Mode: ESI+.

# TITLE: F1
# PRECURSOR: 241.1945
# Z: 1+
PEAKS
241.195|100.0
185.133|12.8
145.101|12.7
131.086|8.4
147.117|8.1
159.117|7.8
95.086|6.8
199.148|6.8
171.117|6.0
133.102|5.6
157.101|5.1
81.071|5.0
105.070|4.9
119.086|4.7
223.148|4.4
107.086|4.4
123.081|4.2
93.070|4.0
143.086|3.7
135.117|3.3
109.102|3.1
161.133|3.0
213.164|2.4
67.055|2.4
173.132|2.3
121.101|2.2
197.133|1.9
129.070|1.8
Likely formula C18H28O2 ([M+H-2H2O]+, ion C18H25+). Estimated probability 0.81. Observed at 4.5 min.
Ranked candidates: 19 norandrosterone, CC12CCC3C4CCC(O)CC4CCC3C1CCC2=O as [M+H-2H2O]+ (21%); CC1=C2CCC3C4=C(CCC3C2CC1)CC(O)CC4 as [M+H-H2O]+ (8%); CC12CCC3C4=C(CCCC4)CCC3C1CCC2=O as [M+H-H2O]+ (3%); none of these (68%)
Peak assignments: 67.055 = C5H7+; 81.071 = C6H9+; 93.070 = C7H9+; 95.086 = C7H11+; 105.070 = C8H9+; 107.086 = C8H11+; 109.102 = C8H13+; 119.086 = C9H11+; 121.101 = C9H13+; 129.070 = C10H9+; 131.086 = C10H11+; 133.102 = C10H13+; 135.117 = C10H15+; 143.086 = C11H11+ (C7H14 lost); 145.101 = C11H13+ (C7H12 lost); 147.117 = C11H15+ (C7H10 lost); 157.101 = C12H13+ (C6H12 lost); 159.117 = C12H15+ (C6H10 lost); 161.133 = C12H17+ (C6H8 lost); 171.117 = C13H15+ (C5H10 lost); 173.132 = C13H17+ (C5H8 lost); 185.133 = C14H17+ (C4H8 lost); 197.133 = C15H17+ (C3H8 lost); 199.148 = C15H19+ (C3H6 lost); 213.164 = C16H21+ (C2H4 lost); 241.195 = precursor

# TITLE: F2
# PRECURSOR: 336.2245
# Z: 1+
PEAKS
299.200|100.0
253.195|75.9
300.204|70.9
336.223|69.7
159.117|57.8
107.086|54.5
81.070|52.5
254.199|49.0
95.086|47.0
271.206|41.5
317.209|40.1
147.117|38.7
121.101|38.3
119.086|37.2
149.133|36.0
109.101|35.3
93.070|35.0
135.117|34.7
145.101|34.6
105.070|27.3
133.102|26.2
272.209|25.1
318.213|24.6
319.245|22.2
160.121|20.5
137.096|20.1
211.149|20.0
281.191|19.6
Likely formula C20H30O4 ([M+H]+, ion C20H31O4+). The selected precursor is its M+1 isotope peak. Estimated probability 0.80. Observed at 4.3 min.

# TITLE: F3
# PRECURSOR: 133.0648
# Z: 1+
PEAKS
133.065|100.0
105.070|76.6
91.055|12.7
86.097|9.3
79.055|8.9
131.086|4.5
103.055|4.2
Losses from the precursor: CO to 105.070, C2H2O to 91.055. Fragments with one fitting formula: 105.070 C8H9+, 103.055 C8H7+, 91.055 C7H7+, 86.097 C5H12N+, 79.055 C6H7+. Observed at 4.2 min.

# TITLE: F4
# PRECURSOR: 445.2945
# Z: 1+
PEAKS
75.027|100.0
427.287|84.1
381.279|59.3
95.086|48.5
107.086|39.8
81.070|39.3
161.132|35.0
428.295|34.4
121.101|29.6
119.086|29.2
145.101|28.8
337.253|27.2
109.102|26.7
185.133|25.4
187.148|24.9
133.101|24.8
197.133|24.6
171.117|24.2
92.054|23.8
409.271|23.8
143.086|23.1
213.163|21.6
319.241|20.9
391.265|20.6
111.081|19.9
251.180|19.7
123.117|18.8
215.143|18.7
Composition C27H41O5+; not identified further. Estimated probability 0.92. Observed at 4.5 min.
Ranked candidates for C27H40O5 [M+H]+: calcitriol 26,23-lactone, C=C1C(=CC=C2CCCC3(C)C2CCC3C(C)CC2CC(C)(O)C(=O)O2)CC(O)CC1O (8%); CC(CCC(=O)O)C1CCC2C3C(C=O)C(C=O)C4CC(C=O)CCC4(C)C3CCC12C (5%); none of these (87%)
Peak assignments: 81.070 = C6H9+; 95.086 = C7H11+; 107.086 = C8H11+; 109.102 = C8H13+; 111.081 = C7H11O+; 119.086 = C9H11+; 121.101 = C9H13+; 123.117 = C9H15+; 133.101 = C10H13+; 143.086 = C11H11+; 145.101 = C11H13+; 161.132 = C12H17+; 171.117 = C13H15+; 185.133 = C14H17+; 187.148 = C14H19+; 197.133 = C15H17+; 213.163 = C16H21+; 215.143 = C15H19O+; 251.180 = C19H23+; 337.253 = C24H33O+; 381.279 = C26H37O2+ (CH2O2 + H2O lost); 391.265 = C27H35O2+ (3 H2O lost)

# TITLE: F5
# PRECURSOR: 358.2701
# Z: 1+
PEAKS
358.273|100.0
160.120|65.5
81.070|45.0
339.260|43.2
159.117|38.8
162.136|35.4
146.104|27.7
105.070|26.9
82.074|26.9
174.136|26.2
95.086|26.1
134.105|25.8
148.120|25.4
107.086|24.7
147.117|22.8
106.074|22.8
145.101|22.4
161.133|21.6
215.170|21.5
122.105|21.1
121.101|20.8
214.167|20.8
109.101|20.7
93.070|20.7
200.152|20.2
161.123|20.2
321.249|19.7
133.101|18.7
Fragments with one fitting formula: 161.133 C12H17+, 147.117 C11H15+, 145.101 C11H13+, 133.101 C10H13+, 121.101 C9H13+, 109.101 C8H13+, 107.086 C8H11+, 105.070 C8H9+, 95.086 C7H11+, 93.070 C7H9+, 81.070 C6H9+. Observed at 4.5 min.

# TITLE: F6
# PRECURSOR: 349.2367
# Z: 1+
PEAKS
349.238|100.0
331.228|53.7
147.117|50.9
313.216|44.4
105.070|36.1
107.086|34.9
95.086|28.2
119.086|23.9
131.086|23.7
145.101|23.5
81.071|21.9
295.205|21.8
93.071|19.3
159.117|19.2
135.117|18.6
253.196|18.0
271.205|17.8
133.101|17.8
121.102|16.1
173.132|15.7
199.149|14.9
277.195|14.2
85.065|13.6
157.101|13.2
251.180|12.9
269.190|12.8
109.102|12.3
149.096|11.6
[M+H]+ of C21H32O4; a weak lead is Alfadolone, CC12CC(=O)C3C(CCC4CC(O)CCC43C)C1CCC2C(=O)CO or something close to it. Estimated probability 0.67. Observed at 4.3 min.
Ranked candidates for C21H32O4 [M+H]+: Alfadolone, CC12CC(=O)C3C(CCC4CC(O)CCC43C)C1CCC2C(=O)CO (23%); CC(=O)C1(O)CCC2C3CCC4CC(O)CCC4(C)C3C(=O)CC21C (20%); CC(=O)C1CCC2C3CCC4CC(O)C(O)CC4(C)C3C(=O)CC12C (7%); none of these (50%)
Peak assignments: 81.071 = C6H9+; 85.065 = C5H9O+; 93.071 = C7H9+; 95.086 = C7H11+; 105.070 = C8H9+; 107.086 = C8H11+; 109.102 = C8H13+; 119.086 = C9H11+; 121.102 = C9H13+; 131.086 = C10H11+; 133.101 = C10H13+; 135.117 = C10H15+; 145.101 = C11H13+; 147.117 = C11H15+; 149.096 = C10H13O+; 157.101 = C12H13+; 159.117 = C12H15+; 173.132 = C13H17+; 199.149 = C15H19+; 251.180 = C19H23+ (C2H10O4 lost); 253.196 = C19H25+ (C2H8O4 lost); 269.190 = C19H25O+ (C2H8O3 lost); 277.195 = C21H25+ (H8O4 lost); 295.205 = C21H27O+ (3 H2O lost); 313.216 = C21H29O2+ (2 H2O lost); 331.228 = C21H31O3+ (H2O lost); 349.238 = precursor

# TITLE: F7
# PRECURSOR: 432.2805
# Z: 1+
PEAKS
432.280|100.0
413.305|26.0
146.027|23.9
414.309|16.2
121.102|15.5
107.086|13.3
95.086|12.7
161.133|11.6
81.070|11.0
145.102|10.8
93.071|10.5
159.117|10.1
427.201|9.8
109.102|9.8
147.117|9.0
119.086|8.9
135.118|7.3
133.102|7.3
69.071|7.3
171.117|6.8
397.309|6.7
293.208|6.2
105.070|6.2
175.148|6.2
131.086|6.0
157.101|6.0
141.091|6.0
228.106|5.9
Ion formula probably C24H40NaO5+. The selected precursor is its M+1 isotope peak. Estimated probability 0.54. Observed at 4.4 min.

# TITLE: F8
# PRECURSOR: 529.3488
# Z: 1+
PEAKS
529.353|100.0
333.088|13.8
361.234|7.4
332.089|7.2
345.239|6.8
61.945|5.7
Ion formula probably C30H50NaO6+. A better scan would help confirm this. Observed at 4.4 min.

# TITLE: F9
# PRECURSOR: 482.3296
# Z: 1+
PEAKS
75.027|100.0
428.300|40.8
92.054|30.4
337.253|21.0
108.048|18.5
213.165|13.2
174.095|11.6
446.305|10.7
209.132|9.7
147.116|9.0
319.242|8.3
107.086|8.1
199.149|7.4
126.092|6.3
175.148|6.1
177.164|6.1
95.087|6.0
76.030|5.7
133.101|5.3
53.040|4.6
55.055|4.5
[M+H]+ of C27H47NO4S; a weak lead is CSCCNC(=O)CCC(C)C1CCC2C3C(O)CC4CC(O)CCC4(C)C3CC(O)C12C or something close to it. Estimated probability 0.52. Observed at 4.5 min.
Ranked candidates for C27H47NO4S [M+H]+: CSCCNC(=O)CCC(C)C1CCC2C3C(O)CC4CC(O)CCC4(C)C3CC(O)C12C (40%); CSCCNC(=O)CCC(C)C1CCC2C3C(O)C(O)C4CC(O)CCC4(C)C3CCC12C (13%); none of these (47%)
Peak assignments: 53.040 = C4H5+; 75.027 = C3H7S+; 92.054 = C3H10NS+; 95.087 = C7H11+; 107.086 = C8H11+; 108.048 = C3H10NOS+; 126.092 = C7H12NO+; 133.101 = C10H13+; 147.116 = C11H15+; 174.095 = C8H16NOS+; 175.148 = C13H19+; 177.164 = C13H21+; 199.149 = C15H19+; 209.132 = C16H17+; 213.165 = C16H21+; 319.242 = C24H31+; 337.253 = C24H33O+; 428.300 = C27H42NOS+ (3 H2O lost)

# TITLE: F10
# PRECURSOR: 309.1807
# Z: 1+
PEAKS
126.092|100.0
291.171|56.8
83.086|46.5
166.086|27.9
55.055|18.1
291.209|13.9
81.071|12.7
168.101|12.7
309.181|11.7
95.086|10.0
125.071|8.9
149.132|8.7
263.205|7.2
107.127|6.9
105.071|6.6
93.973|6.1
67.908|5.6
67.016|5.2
Ion formula probably C16H25N2O4+. The call may need more than this one scan. Estimated probability 0.66. Observed at 4.4 min.
Peak assignments: 55.055 = C4H7+; 81.071 = C6H9+; 83.086 = C6H11+; 95.086 = C7H11+; 105.071 = C8H9+; 125.071 = C6H9N2O+; 126.092 = C7H12NO+; 149.132 = C11H17+; 166.086 = C9H12NO2+; 168.101 = C9H14NO2+; 291.171 = C16H23N2O3+ (H2O lost); 309.181 = precursor

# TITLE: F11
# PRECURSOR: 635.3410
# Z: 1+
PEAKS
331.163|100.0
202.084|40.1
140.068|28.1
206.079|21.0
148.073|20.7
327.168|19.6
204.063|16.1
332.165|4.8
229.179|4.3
Candidate ion formulas, none certain: C33H48N4NaO7+ (93% of fragment height). Observed at 4.3 min.

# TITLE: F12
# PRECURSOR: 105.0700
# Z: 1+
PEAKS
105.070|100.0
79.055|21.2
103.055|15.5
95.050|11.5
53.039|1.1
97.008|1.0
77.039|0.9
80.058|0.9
Composition C8H9+; not identified further. Observed at 4.5 min.

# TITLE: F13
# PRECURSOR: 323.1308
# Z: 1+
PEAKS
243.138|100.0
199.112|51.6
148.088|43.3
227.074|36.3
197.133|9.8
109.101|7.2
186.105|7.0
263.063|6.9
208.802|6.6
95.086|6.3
Candidate ion formulas, none certain: C17H23O4S+ (89% of fragment height). The first would be C17H22O4S as [M+H]+. Under C17H23O4S+: peaks explained: 243.138 C16H19O2+, 227.074 C11H15O3S+, 199.112 C14H15O+, 197.133 C15H17+, 109.101 C8H13+, 95.086 C7H11+. Observed at 4.4 min.

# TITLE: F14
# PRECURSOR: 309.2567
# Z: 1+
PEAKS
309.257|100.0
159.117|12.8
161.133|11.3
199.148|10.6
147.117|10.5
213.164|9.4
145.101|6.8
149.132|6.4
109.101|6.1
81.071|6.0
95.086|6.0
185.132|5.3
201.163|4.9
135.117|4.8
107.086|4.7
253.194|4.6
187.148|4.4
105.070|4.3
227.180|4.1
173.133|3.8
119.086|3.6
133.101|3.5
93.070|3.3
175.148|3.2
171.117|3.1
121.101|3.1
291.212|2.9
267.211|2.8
Candidate ion formulas, none certain: C23H33+ (96% of fragment height). Under C23H33+: fragment formulas: 267.211 C20H27+, 227.180 C17H23+, 213.164 C16H21+, 201.163 C15H21+, 199.148 C15H19+, 187.148 C14H19+, 185.132 C14H17+, 175.148 C13H19+, 173.133 C13H17+, 171.117 C13H15+, 161.133 C12H17+, 159.117 C12H15+, 149.132 C11H17+, 147.117 C11H15+, 145.101 C11H13+, 135.117 C10H15+, 133.101 C10H13+, 121.101 C9H13+, 119.086 C9H11+, 109.101 C8H13+, 107.086 C8H11+, 105.070 C8H9+, 95.086 C7H11+, 93.070 C7H9+, 81.071 C6H9+. Losses from the precursor: C3H6 to 267.211, C4H8 to 253.194. Observed at 4.5 min.

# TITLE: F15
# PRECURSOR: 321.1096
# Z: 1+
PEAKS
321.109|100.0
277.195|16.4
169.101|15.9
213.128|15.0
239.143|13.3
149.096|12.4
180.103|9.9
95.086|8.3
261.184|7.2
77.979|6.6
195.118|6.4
Ion formula probably C18H18NaO4+. A better scan would help confirm this. Estimated probability 0.69. Observed at 4.2 min.
Ranked candidates for C18H18O4 [M+Na]+: metochalcone, COc1ccc(C=CC(=O)c2ccc(OC)cc2OC)cc1 (21%); 3-(3,4-dimethoxyphenyl)-1-(4-methoxyphenyl)prop-2-en-1-one, COc1ccc(C(=O)C=Cc2ccc(OC)c(OC)c2)cc1 (3%); none of these (76%)
Peak assignments: 95.086 = C7H11+; 149.096 = C10H13O+; 169.101 = C13H13+; 195.118 = C15H15+; 213.128 = C15H17O+; 321.109 = precursor

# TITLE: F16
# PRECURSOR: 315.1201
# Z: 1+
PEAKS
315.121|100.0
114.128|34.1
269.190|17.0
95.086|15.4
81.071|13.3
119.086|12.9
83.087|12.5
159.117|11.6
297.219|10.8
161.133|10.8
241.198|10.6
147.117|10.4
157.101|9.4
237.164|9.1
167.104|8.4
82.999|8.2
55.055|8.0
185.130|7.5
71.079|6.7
Composition C16H20NaO5+; not identified further. Another ion of the same compound would help confirm this. Estimated probability 0.91. Observed at 4.4 min.
Peak assignments: 55.055 = C4H7+; 81.071 = C6H9+; 83.087 = C6H11+; 95.086 = C7H11+; 119.086 = C9H11+; 147.117 = C11H15+; 157.101 = C12H13+; 159.117 = C12H15+; 161.133 = C12H17+; 167.104 = C8H16NaO2+; 315.121 = precursor

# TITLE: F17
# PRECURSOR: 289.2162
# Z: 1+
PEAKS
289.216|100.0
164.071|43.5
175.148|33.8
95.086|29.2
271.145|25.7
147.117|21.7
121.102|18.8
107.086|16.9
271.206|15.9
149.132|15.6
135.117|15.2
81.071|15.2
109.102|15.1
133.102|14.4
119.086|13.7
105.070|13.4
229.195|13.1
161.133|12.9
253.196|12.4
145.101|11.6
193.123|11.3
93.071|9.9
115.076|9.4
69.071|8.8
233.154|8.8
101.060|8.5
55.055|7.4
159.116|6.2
Losses from the precursor: H2O to 271.206, 2 H2O to 253.196, C4H8 to 233.154, C2H4O2 to 229.195. Fragments with one fitting formula: 161.133 C12H17+, 149.132 C11H17+, 147.117 C11H15+, 145.101 C11H13+, 135.117 C10H15+, 133.102 C10H13+, 121.102 C9H13+, 119.086 C9H11+, 115.076 C6H11O2+, 109.102 C8H13+, 107.086 C8H11+, 105.070 C8H9+, 101.060 C5H9O2+, 95.086 C7H11+, 93.071 C7H9+, 81.071 C6H9+. Observed at 4.3 min.

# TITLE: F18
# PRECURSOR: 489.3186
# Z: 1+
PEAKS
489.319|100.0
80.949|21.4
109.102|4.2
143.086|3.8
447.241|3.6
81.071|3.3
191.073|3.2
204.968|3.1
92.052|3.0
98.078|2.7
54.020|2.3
Composition C27H46NaO6+; not identified further. A better scan would help confirm this. Observed at 4.4 min.

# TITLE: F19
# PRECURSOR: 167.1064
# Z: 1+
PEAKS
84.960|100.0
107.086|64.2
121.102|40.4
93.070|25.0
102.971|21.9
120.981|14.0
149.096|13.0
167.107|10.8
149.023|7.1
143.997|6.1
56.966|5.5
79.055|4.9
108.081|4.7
Composition C10H15O2+; not identified further. May be an in-source fragment. Estimated probability 1.00. Observed at 4.5 min.
Peak assignments: 79.055 = C6H7+ (C4H8O2 lost); 93.070 = C7H9+ (C3H6O2 lost); 107.086 = C8H11+ (C2H4O2 lost); 121.102 = C9H13+ (CH2O2 lost); 149.096 = C10H13O+ (H2O lost); 167.107 = precursor

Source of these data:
Sample origin: Rattus norvegicus
MS platform: Q Exactive
Study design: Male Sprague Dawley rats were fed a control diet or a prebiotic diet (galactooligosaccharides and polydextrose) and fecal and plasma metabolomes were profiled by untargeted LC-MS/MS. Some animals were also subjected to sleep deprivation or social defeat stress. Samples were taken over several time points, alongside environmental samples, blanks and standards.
Latitude and longitude as deposited: 42.06 N, 87.67 W
Method: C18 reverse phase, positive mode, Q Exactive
Time: time point 4
Sleep: sleep deprivation
Extract: methanol-water methanol-water (1:1)
Treatment: prebiotic diet (GOS and polydextrose)
Material: feces
Strain: Sprague Dawley
Study: ONR Primary - Stool and Plasma
MassIVE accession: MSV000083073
